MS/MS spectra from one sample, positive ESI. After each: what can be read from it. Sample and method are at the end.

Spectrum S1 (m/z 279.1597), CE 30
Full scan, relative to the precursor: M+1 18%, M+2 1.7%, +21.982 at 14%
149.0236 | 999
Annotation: Tentatively Dibutyl phthalate, CCCCOC(=O)c1ccccc1C(=O)OCCCC or a related isomer (C16H22O4, [M+H]+). Class: Benzene and substituted derivatives. Observed at 2.6 min.
Peaks: 149.0236: C8H5O3+
Ranked candidates for C16H22O4 [M+H]+: Dibutyl phthalate, CCCCOC(=O)c1ccccc1C(=O)OCCCC: 0.47 | Diisobutyl phthalate, CC(C)COC(=O)c1ccccc1C(=O)OCC(C)C: 0.06 | Octyl hydrogen phthalate, CCCCCCCCOC(=O)c1ccccc1C(=O)O: 0.06 | other: 0.41

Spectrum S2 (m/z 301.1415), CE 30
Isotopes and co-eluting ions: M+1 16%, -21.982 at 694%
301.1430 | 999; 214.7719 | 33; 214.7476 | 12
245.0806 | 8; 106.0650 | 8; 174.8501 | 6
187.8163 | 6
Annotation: Ion formula C16H22NaO4+; adduct and structure open. This ion alone may not settle the call. Observed at 2.6 min.

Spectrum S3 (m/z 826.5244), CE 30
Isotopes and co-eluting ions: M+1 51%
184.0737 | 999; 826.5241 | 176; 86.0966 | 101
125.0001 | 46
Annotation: Ion formula probably C44H77NO11P+. This ion alone may not settle the call. Observed at 2.6 min.
Peaks: 826.5241: C44H77NO11P+ (precursor) | 184.0737: C5H15NO4P+ | 125.0001: C2H6O4P+ | 86.0966: C5H12N+

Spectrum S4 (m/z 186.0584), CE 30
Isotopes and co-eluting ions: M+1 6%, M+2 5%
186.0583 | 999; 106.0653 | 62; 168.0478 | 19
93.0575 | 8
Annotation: Ion formula probably C8H12NO2S+. The call may need more than this one scan. Observed at 2.6 min.
Peaks: 186.0583: C8H12NO2S+ (precursor) | 168.0478: C8H10NOS+ | 106.0653: C7H8N+ | 93.0575: C6H7N+•

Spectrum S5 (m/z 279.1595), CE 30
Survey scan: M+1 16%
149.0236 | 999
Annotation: Tentatively Dibutyl phthalate, CCCCOC(=O)c1ccccc1C(=O)OCCCC or a related isomer (C16H22O4, [M+H]+). Class: Benzene and substituted derivatives. Observed at 2.6 min.
Peaks: 149.0236: C8H5O3+
Ranked candidates for C16H22O4 [M+H]+: Dibutyl phthalate, CCCCOC(=O)c1ccccc1C(=O)OCCCC: 0.48 | Diisobutyl phthalate, CC(C)COC(=O)c1ccccc1C(=O)OCC(C)C: 0.07 | Octyl hydrogen phthalate, CCCCCCCCOC(=O)c1ccccc1C(=O)O: 0.06 | Butyl isobutyl phthalate, CCCCOC(=O)c1ccccc1C(=O)OCC(C)C: 0.03 | other: 0.36

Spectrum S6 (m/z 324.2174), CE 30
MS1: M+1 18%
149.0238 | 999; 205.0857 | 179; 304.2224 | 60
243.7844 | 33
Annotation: Likely formula C18H26O4 ([M+NH4]+, ion C18H30NO4+). Class: Benzene and substituted derivatives. Observed at 2.6 min.
Peaks: 149.0238: C8H5O3+
Ranked candidates for C18H26O4 [M+NH4]+: 1-O-butyl 2-O-hexyl benzene-1,2-dicarboxylate, CCCCCCOC(=O)c1ccccc1C(=O)OCCCC: 0.13 | other: 0.87

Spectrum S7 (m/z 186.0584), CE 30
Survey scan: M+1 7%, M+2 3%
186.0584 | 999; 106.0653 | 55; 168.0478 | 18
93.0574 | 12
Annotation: Ion formula probably C8H12NO2S+. The call may need more than this one scan. Observed at 2.6 min.
Peaks: 186.0584: C8H12NO2S+ (precursor) | 168.0478: C8H10NOS+ | 106.0653: C7H8N+ | 93.0574: C6H7N+•

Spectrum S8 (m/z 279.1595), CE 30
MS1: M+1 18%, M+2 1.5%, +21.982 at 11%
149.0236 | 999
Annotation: Tentatively Dibutyl phthalate, CCCCOC(=O)c1ccccc1C(=O)OCCCC or a related isomer (C16H22O4, [M+H]+). Class: Benzene and substituted derivatives. Observed at 2.6 min.
Peaks: 149.0236: C8H5O3+
Ranked candidates for C16H22O4 [M+H]+: Dibutyl phthalate, CCCCOC(=O)c1ccccc1C(=O)OCCCC: 0.48 | Diisobutyl phthalate, CC(C)COC(=O)c1ccccc1C(=O)OCC(C)C: 0.07 | Octyl hydrogen phthalate, CCCCCCCCOC(=O)c1ccccc1C(=O)O: 0.06 | Butyl isobutyl phthalate, CCCCOC(=O)c1ccccc1C(=O)OCC(C)C: 0.03 | other: 0.36

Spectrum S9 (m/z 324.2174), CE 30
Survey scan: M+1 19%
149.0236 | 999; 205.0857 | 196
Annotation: Likely formula C18H26O4 ([M+NH4]+, ion C18H30NO4+). Class: Benzene and substituted derivatives. Observed at 2.7 min.
Peaks: 149.0236: C8H5O3+
Ranked candidates for C18H26O4 [M+NH4]+: 1-O-butyl 2-O-hexyl benzene-1,2-dicarboxylate, CCCCCCOC(=O)c1ccccc1C(=O)OCCCC: 0.18 | other: 0.82

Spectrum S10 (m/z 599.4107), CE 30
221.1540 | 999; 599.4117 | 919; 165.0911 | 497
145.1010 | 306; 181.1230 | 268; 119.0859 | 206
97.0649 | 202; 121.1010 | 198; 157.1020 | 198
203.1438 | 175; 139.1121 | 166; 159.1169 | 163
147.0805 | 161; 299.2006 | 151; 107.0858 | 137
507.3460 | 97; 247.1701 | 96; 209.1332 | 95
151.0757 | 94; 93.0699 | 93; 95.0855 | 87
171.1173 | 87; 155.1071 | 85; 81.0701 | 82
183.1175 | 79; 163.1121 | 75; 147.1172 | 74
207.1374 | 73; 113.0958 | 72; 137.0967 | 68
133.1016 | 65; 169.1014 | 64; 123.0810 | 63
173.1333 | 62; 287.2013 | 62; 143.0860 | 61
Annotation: Low-mass fragments fit 171.1173 C13H15+, 169.1014 C13H13+, 163.1121 C11H15O+, 159.1169 C12H15+, 155.1071 C9H15O2+, 151.0757 C9H11O2+, 147.1172 C11H15+, 145.1010 C11H13+, 143.0860 C11H11+, 139.1121 C9H15O+, 137.0967 C9H13O+, 133.1016 C10H13+, 123.0810 C8H11O+, 119.0859 C9H11+, 113.0958 C7H13O+, 107.0858 C8H11+, 97.0649 C6H9O+, 95.0855 C7H11+, 93.0699 C7H9+, 81.0701 C6H9+. No formula scored well. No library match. Observed at 2.7 min.

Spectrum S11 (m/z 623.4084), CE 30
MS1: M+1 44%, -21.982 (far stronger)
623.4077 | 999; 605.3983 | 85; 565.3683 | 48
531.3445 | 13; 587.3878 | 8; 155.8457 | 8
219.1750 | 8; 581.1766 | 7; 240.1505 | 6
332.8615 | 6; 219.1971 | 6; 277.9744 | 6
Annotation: Likely formula C40H56O4 ([M+Na]+, ion C40H56NaO4+). Class: Prenol lipids. Observed at 2.7 min.
Peaks: 623.4077: C40H56NaO4+ (precursor) | 605.3983: C40H54NaO3+ | 531.3445: C33H48NaO4+ | 219.1750: C15H23O+
Ranked candidates for C40H56O4 [M+Na]+: 9'-cis-neoxanthin, CC(C=C=C1C(C)(C)CC(O)CC1(C)O)=CC=CC(C)=CC=CC=C(C)C=CC=C(C)C=CC12OC1(C)CC(O)CC2(C)C: 0.12 | CC(=O)CC(O)CC(C)=C(C)CC(=O)C(C)=CC=CC(C)=CC=CC=C(C)C=CC=C(C)C=CC1=C(C)CC(O)CC1(C)C (in silico): 0.05 | capsorubin, CC(C=CC=C(C)C=CC(=O)C1(C)CC(O)CC1(C)C)=CC=CC=C(C)C=CC=C(C)C=CC(=O)C1(C)CC(O)CC1(C)C: 0.03 | other: 0.80

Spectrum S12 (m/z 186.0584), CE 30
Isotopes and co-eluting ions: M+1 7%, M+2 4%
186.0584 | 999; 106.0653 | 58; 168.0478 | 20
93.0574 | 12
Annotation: Ion formula probably C8H12NO2S+. The call may need more than this one scan. Observed at 2.7 min.
Peaks: 186.0584: C8H12NO2S+ (precursor) | 168.0478: C8H10NOS+ | 106.0653: C7H8N+ | 93.0574: C6H7N+•

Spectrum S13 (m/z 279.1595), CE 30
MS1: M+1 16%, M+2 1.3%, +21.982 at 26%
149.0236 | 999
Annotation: Tentatively Dibutyl phthalate, CCCCOC(=O)c1ccccc1C(=O)OCCCC or a related isomer (C16H22O4, [M+H]+). Class: Benzene and substituted derivatives. Observed at 2.7 min.
Peaks: 149.0236: C8H5O3+
Ranked candidates for C16H22O4 [M+H]+: Dibutyl phthalate, CCCCOC(=O)c1ccccc1C(=O)OCCCC: 0.47 | Diisobutyl phthalate, CC(C)COC(=O)c1ccccc1C(=O)OCC(C)C: 0.04 | Octyl hydrogen phthalate, CCCCCCCCOC(=O)c1ccccc1C(=O)O: 0.04 | Butyl isobutyl phthalate, CCCCOC(=O)c1ccccc1C(=O)OCC(C)C: 0.04 | other: 0.41

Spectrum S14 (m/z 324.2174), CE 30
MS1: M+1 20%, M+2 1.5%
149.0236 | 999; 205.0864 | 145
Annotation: Tentatively Dipentyl phthalate, CCCCCOC(=O)c1ccccc1C(=O)OCCCCC or a related isomer (C18H26O4, [M+NH4]+). Class: Benzene and substituted derivatives. Observed at 2.7 min.
Peaks: 149.0236: C8H5O3+
Ranked candidates for C18H26O4 [M+NH4]+: Dipentyl phthalate, CCCCCOC(=O)c1ccccc1C(=O)OCCCCC: 0.10 | other: 0.90

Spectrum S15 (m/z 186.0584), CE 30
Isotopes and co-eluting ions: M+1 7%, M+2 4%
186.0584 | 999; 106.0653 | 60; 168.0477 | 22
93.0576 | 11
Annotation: Ion formula probably C8H12NO2S+. The call may need more than this one scan. Observed at 2.7 min.
Peaks: 186.0584: C8H12NO2S+ (precursor) | 168.0477: C8H10NOS+ | 106.0653: C7H8N+ | 93.0576: C6H7N+•

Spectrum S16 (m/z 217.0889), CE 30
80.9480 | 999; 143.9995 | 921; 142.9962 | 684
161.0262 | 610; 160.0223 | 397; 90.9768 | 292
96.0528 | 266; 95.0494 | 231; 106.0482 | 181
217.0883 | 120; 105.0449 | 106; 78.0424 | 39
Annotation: Losses from the precursor: C4H8 to 161.0262. Low-mass fragments fit 95.0494 C6H7O+. No formula scored well. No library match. Observed at 2.7 min.

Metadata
Source: Arabidopsis thaliana
Mass spectrometer: Thermo Q Exactive HF hybrid Orbitrap
Material: plant tissue
Method: lipidomics, CSH C18, positive mode
Study: Arabidopsis Nit1 knockout metabolomics
